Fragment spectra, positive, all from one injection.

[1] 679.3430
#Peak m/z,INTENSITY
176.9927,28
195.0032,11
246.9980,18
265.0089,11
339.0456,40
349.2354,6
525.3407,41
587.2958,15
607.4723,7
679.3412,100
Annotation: Best ion formula, uncertain: C30H57NaO13P+. Retention 9.7 min.
Annotated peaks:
176.9927 = C3H7NaO5P+
195.0032 = C3H9NaO6P+
246.9980 = C6H9NaO7P+
265.0089 = C6H11NaO8P+
349.2354 = C19H34NaO4+
587.2958 = C27H49NaO10P+ (C3H8O3 lost)
679.3412 = C30H57NaO13P+ precursor

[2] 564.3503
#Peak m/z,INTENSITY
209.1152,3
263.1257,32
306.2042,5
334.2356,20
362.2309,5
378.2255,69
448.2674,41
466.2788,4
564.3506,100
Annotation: Tentative formulas, best first: C29H51NNaO8+ (97% of fragment height). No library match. Retention 9.7 min.

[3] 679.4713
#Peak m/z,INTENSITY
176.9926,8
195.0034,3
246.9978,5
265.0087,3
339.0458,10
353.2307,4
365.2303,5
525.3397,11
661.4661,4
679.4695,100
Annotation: Best ion formula, uncertain: C44H64NaO4+. Another ion of the same compound would help confirm this. Retention 9.7 min.

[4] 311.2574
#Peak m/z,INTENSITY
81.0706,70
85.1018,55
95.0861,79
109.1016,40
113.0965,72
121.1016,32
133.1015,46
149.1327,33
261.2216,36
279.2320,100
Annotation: Tentatively the lipid FA 18:2;O methyl ester (C19H34O3, [M+H]+). Retention 9.7 min.
Annotated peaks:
81.0706 = C6H9+
85.1018 = C6H13+
95.0861 = C7H11+
109.1016 = C8H13+
113.0965 = C7H13O+ (C12H22O2 lost)
121.1016 = C9H13+ (C10H22O3 lost)
133.1015 = C10H13+ (C9H22O3 lost)
149.1327 = C11H17+ (C8H18O3 lost)
261.2216 = C18H29O+ (CH6O2 lost)
279.2320 = C18H31O2+ (CH4O lost)

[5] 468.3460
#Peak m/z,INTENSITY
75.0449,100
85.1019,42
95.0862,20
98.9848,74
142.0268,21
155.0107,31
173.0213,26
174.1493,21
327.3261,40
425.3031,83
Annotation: Tentatively the lipid LPE O-18:0 (C23H50NO6P, [M+H]+). Retention 9.7 min.
Annotated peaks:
75.0449 = C3H7O2+
85.1019 = C6H13+
95.0862 = C7H11+
98.9848 = H4O4P+
142.0268 = C2H9NO4P+
155.0107 = C3H8O5P+
173.0213 = C3H10O6P+
174.1493 = C9H20NO2+
327.3261 = C21H43O2+ (C2H8NO4P lost)
425.3031 = C21H46O6P+ (C2H5N lost)

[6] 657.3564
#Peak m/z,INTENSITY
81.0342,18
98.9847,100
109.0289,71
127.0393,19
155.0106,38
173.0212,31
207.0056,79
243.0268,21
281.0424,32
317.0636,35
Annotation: Small ions: 109.0289 C6H5O2+, 81.0342 C5H5O+. Tentative formulas, best first: C37H54O8P+ (94% of fragment height). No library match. Retention 9.7 min.

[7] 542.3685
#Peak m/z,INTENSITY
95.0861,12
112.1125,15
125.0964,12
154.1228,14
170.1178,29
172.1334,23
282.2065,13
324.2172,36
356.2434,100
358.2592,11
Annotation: Tentative formulas, best first: C29H52NO8+ (100% of fragment height). If C29H52NO8+: peaks explained: 358.2592 C19H36NO5+, 356.2434 C19H34NO5+, 324.2172 C18H30NO4+, 282.2065 C16H28NO3+, 172.1334 C9H18NO2+, 170.1178 C9H16NO2+, 154.1228 C9H16NO+, 125.0964 C8H13O+, 112.1125 C7H14N+, 95.0861 C7H11+. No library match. Retention 9.7 min.

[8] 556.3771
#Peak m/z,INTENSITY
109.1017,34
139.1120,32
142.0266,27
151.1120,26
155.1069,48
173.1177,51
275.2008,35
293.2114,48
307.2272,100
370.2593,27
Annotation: Tentative formulas, best first: C30H55NO6P+ (100% of fragment height). The first would be C30H54NO6P as [M+H]+. If C30H55NO6P+: main product ions: 307.2272 C19H31O3+, 293.2114 C18H29O3+, 275.2008 C18H27O2+, 173.1177 C9H17O3+, 155.1069 C9H15O2+, 151.1120 C10H15O+, 142.0266 C2H9NO4P+, 139.1120 C9H15O+, 109.1017 C8H13+. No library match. Retention 9.8 min.

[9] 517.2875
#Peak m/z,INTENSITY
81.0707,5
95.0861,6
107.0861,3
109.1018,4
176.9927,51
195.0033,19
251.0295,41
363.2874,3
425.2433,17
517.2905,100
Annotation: Tentatively the lipid LPG O-18:2 (C24H47O8P, [M+Na]+). Retention 9.8 min.
Annotated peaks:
81.0707 = C6H9+
95.0861 = C7H11+
107.0861 = C8H11+
109.1018 = C8H13+
176.9927 = C3H7NaO5P+
195.0033 = C3H9NaO6P+
251.0295 = C6H13NaO7P+
363.2874 = C21H40NaO3+ (C3H7O5P lost)
425.2433 = C21H39NaO5P+ (C3H8O3 lost)
517.2905 = C24H47NaO8P+ precursor

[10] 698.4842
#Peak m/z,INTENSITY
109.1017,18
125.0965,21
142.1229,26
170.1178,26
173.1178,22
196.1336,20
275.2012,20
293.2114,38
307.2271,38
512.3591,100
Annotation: Best ion formula, uncertain: C38H68NO10+. Retention 9.8 min.
Annotated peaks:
109.1017 = C8H13+
125.0965 = C8H13O+
142.1229 = C8H16NO+
170.1178 = C9H16NO2+
173.1178 = C9H17O3+
196.1336 = C11H18NO2+
275.2012 = C18H27O2+
293.2114 = C18H29O3+
307.2271 = C19H31O3+
512.3591 = C28H50NO7+ (C10H18O3 lost)

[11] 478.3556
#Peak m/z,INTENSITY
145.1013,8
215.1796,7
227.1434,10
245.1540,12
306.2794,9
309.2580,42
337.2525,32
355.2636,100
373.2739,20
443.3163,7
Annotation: Ion formula C28H48NO5+; adduct and structure open. Much of the strong signal is not assigned to this ion. Retention 9.8 min.

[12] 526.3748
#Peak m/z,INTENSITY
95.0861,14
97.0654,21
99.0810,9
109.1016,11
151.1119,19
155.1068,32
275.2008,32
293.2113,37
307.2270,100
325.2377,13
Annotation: Best ion formula, uncertain: C29H52NO7+. Retention 9.9 min.
Annotated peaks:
95.0861 = C7H11+
97.0654 = C6H9O+
99.0810 = C6H11O+
109.1016 = C8H13+
151.1119 = C10H15O+
155.1068 = C9H15O2+
275.2008 = C18H27O2+
293.2113 = C18H29O3+
307.2270 = C19H31O3+
325.2377 = C19H33O4+

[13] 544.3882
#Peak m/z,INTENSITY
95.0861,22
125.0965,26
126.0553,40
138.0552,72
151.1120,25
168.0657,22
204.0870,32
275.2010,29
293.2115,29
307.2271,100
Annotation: Small ions: 95.0861 C7H11+. Formula: undetermined. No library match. Retention 9.9 min.

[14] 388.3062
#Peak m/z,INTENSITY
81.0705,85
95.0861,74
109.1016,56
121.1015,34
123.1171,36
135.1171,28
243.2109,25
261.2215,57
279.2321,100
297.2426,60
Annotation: [M+NH4]+ of C21H38O5; a weak lead is CCCCCCC(CC1OC1CCCCCCCC(=O)OC)OC(C)=O or something close to it. Likely class: Fatty Acyls. Retention 9.9 min.
Annotated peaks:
81.0705 = C6H9+
95.0861 = C7H11+
109.1016 = C8H13+
121.1015 = C9H13+
123.1171 = C9H15+
135.1171 = C10H15+
243.2109 = C18H27+ (C3H15NO5 lost)
261.2215 = C18H29O+ (C3H13NO4 lost)
279.2321 = C18H31O2+ (C3H11NO3 lost)
297.2426 = C18H33O3+ (C3H9NO2 lost)
Candidates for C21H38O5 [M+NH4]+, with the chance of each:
CCCCCCC(CC1OC1CCCCCCCC(=O)OC)OC(C)=O: 0.15
other: 0.85

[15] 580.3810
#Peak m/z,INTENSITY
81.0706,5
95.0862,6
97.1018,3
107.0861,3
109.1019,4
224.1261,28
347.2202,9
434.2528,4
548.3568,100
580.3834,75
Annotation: Best ion formula, uncertain: C30H55NNaO8+. Another ion of the same compound would help confirm this. Retention 9.9 min.
Annotated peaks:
81.0706 = C6H9+
95.0862 = C7H11+
224.1261 = C10H19NNaO3+
347.2202 = C19H32NaO4+
548.3568 = C29H51NNaO7+ (CH4O lost)
580.3834 = C30H55NNaO8+ precursor

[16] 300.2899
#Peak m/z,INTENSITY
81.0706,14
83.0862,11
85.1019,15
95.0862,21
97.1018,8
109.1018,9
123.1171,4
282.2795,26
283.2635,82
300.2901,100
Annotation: Likely Palmitoylethanolamide, CCCCCCCCCCCCCCCC(=O)NCCO or a close isomer (C18H37NO2, [M+H]+). Likely class: Organonitrogen compounds. Retention 10.0 min.
Annotated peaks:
81.0706 = C6H9+
83.0862 = C6H11+
85.1019 = C6H13+
95.0862 = C7H11+
97.1018 = C7H13+
109.1018 = C8H13+ (C10H25NO2 lost)
123.1171 = C9H15+ (C9H23NO2 lost)
282.2795 = C18H36NO+ (H2O lost)
283.2635 = C18H35O2+ (NH3 lost)
300.2901 = C18H38NO2+ precursor
Candidates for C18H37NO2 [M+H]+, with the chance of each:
Palmitoylethanolamide, CCCCCCCCCCCCCCCC(=O)NCCO: 0.76
2-aminoethyl hexadecanoate, CCCCCCCCCCCCCCCC(=O)OCCN: 0.04
other: 0.20

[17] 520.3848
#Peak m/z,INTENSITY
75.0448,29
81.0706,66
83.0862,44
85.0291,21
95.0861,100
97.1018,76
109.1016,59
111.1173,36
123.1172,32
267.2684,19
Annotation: Tentative formulas, best first: C27H54NO8+ (100% of fragment height). If C27H54NO8+: peaks explained: 267.2684 C18H35O+, 123.1172 C9H15+, 111.1173 C8H15+, 109.1016 C8H13+, 97.1018 C7H13+, 95.0861 C7H11+, 85.0291 C4H5O2+, 83.0862 C6H11+, 81.0706 C6H9+, 75.0448 C3H7O2+. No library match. Retention 10.0 min.

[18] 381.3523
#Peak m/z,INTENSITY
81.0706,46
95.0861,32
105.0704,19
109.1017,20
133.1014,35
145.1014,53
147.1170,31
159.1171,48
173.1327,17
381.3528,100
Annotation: Ion C28H45+, likely [M+H-2H2O]+ of C28H48O2; structure open. Likely class: Steroids and steroid derivatives. Retention 10.0 min.
Annotated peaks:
81.0706 = C6H9+
95.0861 = C7H11+
105.0704 = C8H9+
109.1017 = C8H13+
133.1014 = C10H13+
145.1014 = C11H13+
147.1170 = C11H15+
159.1171 = C12H15+
173.1327 = C13H17+
381.3528 = C28H45+ precursor
Candidates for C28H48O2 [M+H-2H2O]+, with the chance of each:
CC(C)C(C)CCC(C)C1CCC2C3C(O)C=C4CC(O)CCC4(C)C3CCC12C: 0.10
other: 0.90

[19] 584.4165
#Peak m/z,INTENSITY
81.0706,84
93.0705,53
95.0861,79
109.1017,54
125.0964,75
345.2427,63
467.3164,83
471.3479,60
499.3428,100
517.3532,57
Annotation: Best ion formula, uncertain: C32H58NO8+. Retention 10.0 min.
Annotated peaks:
81.0706 = C6H9+
93.0705 = C7H9+
95.0861 = C7H11+
109.1017 = C8H13+
125.0964 = C8H13O+
467.3164 = C30H43O4+ (C2H15NO4 lost)
471.3479 = C30H47O4+ (C2H11NO4 lost)
499.3428 = C31H47O5+ (CH11NO3 lost)
517.3532 = C31H49O6+ (CH9NO2 lost)

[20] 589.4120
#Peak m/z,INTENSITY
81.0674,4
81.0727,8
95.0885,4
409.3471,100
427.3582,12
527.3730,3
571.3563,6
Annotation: Ion C35H57O7+, likely [M+H]+ of C35H56O7; structure open. Likely class: Steroids and steroid derivatives. A better scan would help confirm this. Retention 10.0 min.
Annotated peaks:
409.3471 = C29H45O+ (C6H12O6 lost)
427.3582 = C29H47O2+ (C6H10O5 lost)
Candidates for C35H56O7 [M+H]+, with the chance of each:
CCC(C=CC(C)C1CCC2C3C(=O)C=C4CC(OC5OC(CO)C(O)C(O)C5O)CCC4(C)C3CCC12C)C(C)C: 0.36
COC12CC=C3C(=CCC4(C)C3CCC4C(C)C=CC(C)C(C)C)C1(C)CCC(OC1OC(CO)C(O)C(O)C1O)C2: 0.04
other: 0.60

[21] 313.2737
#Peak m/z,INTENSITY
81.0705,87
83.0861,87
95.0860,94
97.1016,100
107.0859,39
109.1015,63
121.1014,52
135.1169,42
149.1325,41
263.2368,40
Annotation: Likely the lipid FA 18:1;O methyl ester (C19H36O3, [M+H]+). Retention 10.0 min.
Annotated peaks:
81.0705 = C6H9+
83.0861 = C6H11+
95.0860 = C7H11+
97.1016 = C7H13+
107.0859 = C8H11+
109.1015 = C8H13+
121.1014 = C9H13+ (C10H24O3 lost)
135.1169 = C10H15+ (C9H22O3 lost)
149.1325 = C11H17+ (C8H20O3 lost)
263.2368 = C18H31O+ (CH6O2 lost)

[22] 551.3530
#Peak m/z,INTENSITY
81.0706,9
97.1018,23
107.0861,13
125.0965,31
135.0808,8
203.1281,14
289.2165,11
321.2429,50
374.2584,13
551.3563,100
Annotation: Small ions: 107.0861 C8H11+, 97.1018 C7H13+, 81.0706 C6H9+. Tentative formulas, best first: C31H52O6P+ (96% of fragment height); C30H51N2O5S+ (93% of fragment height). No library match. Retention 10.0 min.

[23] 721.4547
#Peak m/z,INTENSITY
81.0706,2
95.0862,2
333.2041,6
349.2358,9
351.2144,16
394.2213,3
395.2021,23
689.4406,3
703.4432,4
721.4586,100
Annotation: Losses from the precursor: H2O to 703.4432. Small ions: 95.0862 C7H11+, 81.0706 C6H9+. Tentative formulas, best first: C41H61N4O7+ (97% of fragment height). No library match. Retention 10.0 min.

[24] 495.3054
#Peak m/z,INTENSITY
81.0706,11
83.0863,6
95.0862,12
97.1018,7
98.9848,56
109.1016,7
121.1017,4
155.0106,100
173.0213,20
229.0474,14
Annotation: Ion C24H48O8P+, likely [M+H]+ of C24H47O8P; structure open. Likely class: Glycerophospholipids. Retention 10.0 min.
Annotated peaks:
81.0706 = C6H9+
83.0863 = C6H11+
95.0862 = C7H11+
97.1018 = C7H13+
98.9848 = H4O4P+
109.1016 = C8H13+
121.1017 = C9H13+
155.0106 = C3H8O5P+
173.0213 = C3H10O6P+
229.0474 = C6H14O7P+

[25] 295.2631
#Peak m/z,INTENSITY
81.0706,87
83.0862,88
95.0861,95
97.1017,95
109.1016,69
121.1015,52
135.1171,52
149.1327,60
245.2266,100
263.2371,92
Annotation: Ion C19H35O2+, likely [M+H]+ of C19H34O2; structure open. Likely class: Fatty Acyls. Retention 10.0 min.
Annotated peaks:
81.0706 = C6H9+
83.0862 = C6H11+
95.0861 = C7H11+
97.1017 = C7H13+ (C12H22O2 lost)
109.1016 = C8H13+ (C11H22O2 lost)
121.1015 = C9H13+ (C10H22O2 lost)
135.1171 = C10H15+ (C9H20O2 lost)
149.1327 = C11H17+ (C8H18O2 lost)
245.2266 = C18H29+ (CH6O2 lost)
263.2371 = C18H31O+ (CH4O lost)

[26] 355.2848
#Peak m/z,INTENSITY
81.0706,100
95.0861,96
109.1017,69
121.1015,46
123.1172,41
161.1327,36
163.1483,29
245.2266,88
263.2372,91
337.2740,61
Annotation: Ion C21H39O4+, likely [M+H]+ of C21H38O4; structure open. Retention 10.1 min.
Annotated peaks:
81.0706 = C6H9+
95.0861 = C7H11+
109.1017 = C8H13+
121.1015 = C9H13+
123.1172 = C9H15+
161.1327 = C12H17+ (C9H22O4 lost)
163.1483 = C12H19+ (C9H20O4 lost)
245.2266 = C18H29+ (C3H10O4 lost)
263.2372 = C18H31O+ (C3H8O3 lost)
337.2740 = C21H37O3+ (H2O lost)

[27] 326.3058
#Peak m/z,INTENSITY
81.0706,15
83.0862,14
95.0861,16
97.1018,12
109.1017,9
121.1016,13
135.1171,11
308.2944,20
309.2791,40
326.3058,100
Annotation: Tentatively the lipid NAE 18:1 (C20H39NO2, [M+H]+). Retention 10.1 min.
Annotated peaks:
81.0706 = C6H9+
83.0862 = C6H11+
95.0861 = C7H11+
97.1018 = C7H13+
109.1017 = C8H13+
121.1016 = C9H13+
135.1171 = C10H15+ (C10H25NO2 lost)
308.2944 = C20H38NO+ (H2O lost)
309.2791 = C20H37O2+ (NH3 lost)
326.3058 = C20H40NO2+ precursor

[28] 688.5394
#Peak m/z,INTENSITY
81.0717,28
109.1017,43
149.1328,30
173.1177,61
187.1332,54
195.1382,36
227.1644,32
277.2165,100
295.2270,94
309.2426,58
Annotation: Small ions: 149.1328 C11H17+, 109.1017 C8H13+. Tentative formulas, best first: C38H74NO9+ (83% of fragment height). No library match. Retention 10.1 min.

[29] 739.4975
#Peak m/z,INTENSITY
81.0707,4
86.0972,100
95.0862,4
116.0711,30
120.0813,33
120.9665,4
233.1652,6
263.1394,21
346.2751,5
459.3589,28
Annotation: Ion C42H67N4O7+, likely [M+H]+ of C42H66N4O7; structure open. Retention 10.1 min.
Annotated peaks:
86.0972 = C5H12N+
116.0711 = C5H10NO2+
120.0813 = C8H10N+
233.1652 = C14H21N2O+
263.1394 = C14H19N2O3+
346.2751 = C22H36NO2+
459.3589 = C28H47N2O3+
Candidates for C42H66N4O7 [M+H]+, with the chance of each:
CCCCCC=CCC=CCCCCCCCC(=O)NC(C(=O)NC(C(=O)NC(Cc1ccccc1)C(=O)N1CCCC1C(=O)O)C(C)CC)C(C)O (in silico): 0.18
other: 0.82

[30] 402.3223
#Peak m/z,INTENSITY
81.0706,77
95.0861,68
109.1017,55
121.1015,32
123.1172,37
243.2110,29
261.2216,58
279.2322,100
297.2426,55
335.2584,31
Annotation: Small ions: 123.1172 C9H15+, 121.1015 C9H13+, 109.1017 C8H13+, 95.0861 C7H11+, 81.0706 C6H9+. Tentative formulas, best first: C22H44NO5+ (80% of fragment height). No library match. Retention 10.2 min.

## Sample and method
Sample origin: Mus musculus
Acquired on: Q Exactive
Study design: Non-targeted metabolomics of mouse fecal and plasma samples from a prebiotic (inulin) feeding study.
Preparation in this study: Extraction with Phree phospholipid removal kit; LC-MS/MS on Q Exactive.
Material: feces
Treatment: inulin prebiotic
Extract: Phree phospholipid removal kit
Study: Plasma and Fecal Samples
